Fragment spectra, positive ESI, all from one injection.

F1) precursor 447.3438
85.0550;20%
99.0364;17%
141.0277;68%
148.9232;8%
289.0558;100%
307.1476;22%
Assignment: Best ion formula, uncertain: C28H47O4+. A better scan would help confirm this. Much of the strong signal is not assigned to this ion. Elutes at 2855 s.

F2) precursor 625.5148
91.0536;27% <C7H7+>
93.0693;24% <C7H9+>
95.0850;47% <C7H11+>
105.0694;22% <C8H9+>
109.1008;27% <C8H13+>
117.0694;19% <C9H9+>
119.0851;28% <C9H11+>
121.1006;22% <C9H13+>
131.0851;28% <C10H11+>
133.1009;18% <C10H13+>
145.1008;18% <C11H13+>
339.2881;25% <C21H39O3+>
341.3038;100% <C21H41O3+>
625.5176;68% <C41H69O4+ precursor>
Assignment: Best ion formula, uncertain: C41H69O4+. Elutes at 2855 s.

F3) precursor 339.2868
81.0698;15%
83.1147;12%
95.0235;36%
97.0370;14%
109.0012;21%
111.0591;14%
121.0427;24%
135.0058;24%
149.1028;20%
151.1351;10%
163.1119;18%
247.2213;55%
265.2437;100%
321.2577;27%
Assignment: Best ion formula, uncertain: C21H39O3+. A better scan would help confirm this. Much of the strong signal is not assigned to this ion. Elutes at 2858 s.

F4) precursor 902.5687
287.0489;12%
455.3173;41% <C32H41NO+•>
456.3492;58%
469.3087;63% <C33H41O2+>
470.2930;61%
708.9548;12%
815.5060;12% <C43H76O12P+>
816.6006;13%
817.5146;100%
818.5752;13% <C47H80NO10+>
820.5983;18%
842.7102;13%
884.5406;33% <C47H81O13P+•>
885.4800;24%
Assignment: Best ion formula, uncertain: C47H85NO13P+. A better scan would help confirm this. Elutes at 2859 s.

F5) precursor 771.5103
120.9657;48%
184.0727;8%
195.0023;10% <C3H9NaO6P+>
257.2468;2%
313.2727;100% <C19H37O3+>
335.2548;5% <C19H36NaO3+>
339.2884;100% <C21H39O3+>
341.3032;3%
361.2708;11% <C21H38NaO3+>
415.2219;2%
433.2308;59% <C19H39NaO7P+>
441.2362;3%
459.2465;63% <C21H41NaO7P+>
Assignment: Best ion formula, uncertain: C40H77NaO10P+. Elutes at 2859 s.

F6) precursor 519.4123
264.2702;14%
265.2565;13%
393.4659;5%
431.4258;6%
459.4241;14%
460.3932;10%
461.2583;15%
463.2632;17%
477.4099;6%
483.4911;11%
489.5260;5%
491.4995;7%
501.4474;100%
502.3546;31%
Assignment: Best ion formula, uncertain: C31H55N2O4+. A better scan would help confirm this. Elutes at 2863 s.

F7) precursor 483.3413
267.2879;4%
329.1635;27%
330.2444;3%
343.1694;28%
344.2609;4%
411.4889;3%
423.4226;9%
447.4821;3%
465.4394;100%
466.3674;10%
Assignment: Ion formula C29H48NaO4+; adduct and structure open. A better scan would help confirm this. Elutes at 2864 s.

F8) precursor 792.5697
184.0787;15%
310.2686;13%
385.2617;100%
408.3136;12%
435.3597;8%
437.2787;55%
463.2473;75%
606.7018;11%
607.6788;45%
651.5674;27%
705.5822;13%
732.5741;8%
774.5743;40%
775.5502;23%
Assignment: Best ion formula, uncertain: C42H83NO10P+. A better scan would help confirm this. Elutes at 2873 s.

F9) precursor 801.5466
203.0297;7% <C6H7N2O6+>
219.0842;100%
560.0621;3%
727.6443;2%
728.4515;6%
742.5222;4%
783.7974;12%
784.5350;18%
Assignment: Best ion formula, uncertain: C48H73N4O6+. This ion alone may not settle the call. Elutes at 2874 s.

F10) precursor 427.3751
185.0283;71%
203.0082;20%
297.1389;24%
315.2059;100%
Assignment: Ion formula C26H51O4+; adduct and structure open. A better scan would help confirm this. Much of the strong signal is not assigned to this ion. Elutes at 2878 s.

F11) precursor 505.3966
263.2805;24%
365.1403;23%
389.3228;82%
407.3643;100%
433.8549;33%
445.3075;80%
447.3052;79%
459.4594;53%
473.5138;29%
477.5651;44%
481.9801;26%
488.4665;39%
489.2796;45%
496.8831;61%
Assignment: Best ion formula, uncertain: C30H53N2O4+. A better scan would help confirm this. Elutes at 2880 s.

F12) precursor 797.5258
120.9659;26%
184.0729;3%
195.0026;5% <C3H9NaO6P+>
339.2887;100% <C21H39O3+>
361.2708;12% <C21H38NaO3+>
441.2368;3%
459.2469;61% <C21H41NaO7P+>
Assignment: Best ion formula, uncertain: C42H79NaO10P+. Elutes at 2882 s.

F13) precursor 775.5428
183.9786;7%
339.2574;61%
419.2275;3%
575.4935;2%
576.6807;11%
590.6125;3%
593.5847;20% <C39H77O3+>
603.6163;4%
677.6315;5%
715.5492;3%
717.4689;100% <C38H70O10P+>
739.5612;6%
757.5794;14%
Assignment: C42H80O10P+; most likely C42H79O10P as [M+H]+. No structure assigned. A better scan would help confirm this. Elutes at 2890 s.

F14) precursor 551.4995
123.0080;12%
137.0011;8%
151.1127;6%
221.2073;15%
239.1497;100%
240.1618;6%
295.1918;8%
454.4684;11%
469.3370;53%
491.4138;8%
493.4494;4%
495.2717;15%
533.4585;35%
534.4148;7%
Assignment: Ion formula C35H67O4+; adduct and structure open. A better scan would help confirm this. Elutes at 2891 s.

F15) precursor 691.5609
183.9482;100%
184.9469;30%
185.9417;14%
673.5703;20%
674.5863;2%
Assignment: Reads as inorganic or metal-containing ion. Elutes at 2897 s.

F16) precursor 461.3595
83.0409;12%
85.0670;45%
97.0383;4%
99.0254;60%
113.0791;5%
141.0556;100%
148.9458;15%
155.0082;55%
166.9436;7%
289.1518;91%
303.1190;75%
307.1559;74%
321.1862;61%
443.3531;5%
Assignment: Ion formula C29H49O4+; adduct and structure open. A better scan would help confirm this. Much of the strong signal is not assigned to this ion. Elutes at 2901 s.

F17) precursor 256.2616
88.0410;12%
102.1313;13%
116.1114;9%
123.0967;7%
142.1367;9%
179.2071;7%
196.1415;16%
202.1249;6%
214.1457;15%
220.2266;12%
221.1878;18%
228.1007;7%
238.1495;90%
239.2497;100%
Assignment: Best ion formula, uncertain: C16H34NO+. Much of the strong signal is not assigned to this ion. Elutes at 2907 s.

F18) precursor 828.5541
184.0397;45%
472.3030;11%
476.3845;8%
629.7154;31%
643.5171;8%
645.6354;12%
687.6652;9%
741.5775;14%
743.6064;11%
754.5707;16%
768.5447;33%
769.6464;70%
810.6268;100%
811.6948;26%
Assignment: Best ion formula, uncertain: C41H83NO13P+. This ion alone may not settle the call. Much of the strong signal is not assigned to this ion. Elutes at 2915 s.

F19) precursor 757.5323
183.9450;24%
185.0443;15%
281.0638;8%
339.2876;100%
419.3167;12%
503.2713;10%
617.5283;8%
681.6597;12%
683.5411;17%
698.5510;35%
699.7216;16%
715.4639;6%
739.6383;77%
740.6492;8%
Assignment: Best ion formula, uncertain: C42H78O9P+. Elutes at 2916 s.

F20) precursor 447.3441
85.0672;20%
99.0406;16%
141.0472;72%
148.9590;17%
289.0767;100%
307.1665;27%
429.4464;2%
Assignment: Best ion formula, uncertain: C28H47O4+. A better scan would help confirm this. Much of the strong signal is not assigned to this ion. Elutes at 2918 s.

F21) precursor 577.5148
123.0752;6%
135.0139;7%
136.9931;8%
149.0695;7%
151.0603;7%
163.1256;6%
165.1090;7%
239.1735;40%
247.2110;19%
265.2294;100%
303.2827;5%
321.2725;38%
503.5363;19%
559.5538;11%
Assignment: Ion formula C37H69O4+; adduct and structure open. A better scan would help confirm this. Elutes at 2920 s.

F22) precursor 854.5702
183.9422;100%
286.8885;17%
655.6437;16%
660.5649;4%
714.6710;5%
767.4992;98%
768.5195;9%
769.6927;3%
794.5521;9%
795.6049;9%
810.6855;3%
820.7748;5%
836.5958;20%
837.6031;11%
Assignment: Best ion formula, uncertain: C43H85NO13P+. A better scan would help confirm this. Elutes at 2923 s.

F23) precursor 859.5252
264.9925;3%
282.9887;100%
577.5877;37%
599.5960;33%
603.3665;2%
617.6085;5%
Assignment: Best ion formula, uncertain: C43H81NaO13P+. A better scan would help confirm this. Elutes at 2929 s.

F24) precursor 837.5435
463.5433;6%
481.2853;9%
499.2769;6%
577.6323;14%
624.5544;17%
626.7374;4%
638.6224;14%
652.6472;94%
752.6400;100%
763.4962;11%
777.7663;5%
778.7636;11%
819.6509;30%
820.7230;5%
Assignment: Best ion formula, uncertain: C43H82O13P+. This ion alone may not settle the call. Much of the strong signal is not assigned to this ion. Elutes at 2930 s.

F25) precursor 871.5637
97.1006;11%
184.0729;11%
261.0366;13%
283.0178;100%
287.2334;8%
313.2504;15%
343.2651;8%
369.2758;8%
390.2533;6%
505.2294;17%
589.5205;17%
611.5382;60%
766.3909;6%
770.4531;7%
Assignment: Low-mass fragments fit 97.1006 C7H13+. Elutes at 2935 s.

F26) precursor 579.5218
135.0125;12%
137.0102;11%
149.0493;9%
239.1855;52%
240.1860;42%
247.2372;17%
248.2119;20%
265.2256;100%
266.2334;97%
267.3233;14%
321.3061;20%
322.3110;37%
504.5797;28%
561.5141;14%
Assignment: Best ion formula, uncertain: C37H69O4+. The selected precursor is its M+2 isotope peak. Elutes at 2941 s.

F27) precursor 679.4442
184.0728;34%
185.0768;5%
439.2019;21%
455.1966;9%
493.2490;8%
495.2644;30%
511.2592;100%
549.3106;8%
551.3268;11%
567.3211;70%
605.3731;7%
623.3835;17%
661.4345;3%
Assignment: Neutral losses: C4H8 to 623.3835. Tentative formulas, best first: C42H64O5P+, score 0.53. If right, neutral C42H63O5P, [M+H]+. Under C42H64O5P+: peaks explained: 623.3835 C38H56O5P+, 605.3731 C38H54O4P+, 567.3211 C34H48O5P+, 551.3268 C34H48O4P+, 549.3106 C34H46O4P+, 511.2592 C30H40O5P+, 495.2644 C30H40O4P+, 493.2490 C30H38O4P+, 455.1966 C26H32O5P+, 439.2019 C26H32O4P+. Elutes at 2941 s.

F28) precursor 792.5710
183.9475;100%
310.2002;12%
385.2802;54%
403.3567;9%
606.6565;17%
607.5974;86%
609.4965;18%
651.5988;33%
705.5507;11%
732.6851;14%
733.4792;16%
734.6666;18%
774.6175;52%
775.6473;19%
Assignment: Best ion formula, uncertain: C42H83NO10P+. Elutes at 2945 s.

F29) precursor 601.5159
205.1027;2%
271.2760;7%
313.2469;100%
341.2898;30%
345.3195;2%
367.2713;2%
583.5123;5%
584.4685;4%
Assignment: Ion formula C39H69O4+; adduct and structure open. A better scan would help confirm this. Much of the strong signal is not assigned to this ion. Elutes at 2946 s.

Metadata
Species: Homo sapiens
Acquired on: LTQ Orbitrap Velos
Sample: time: 3 hours; material: Calu-3 2B4 cells; treatment: MERS-CoV expressing RFP infection; method: lipidomics, positive mode
Data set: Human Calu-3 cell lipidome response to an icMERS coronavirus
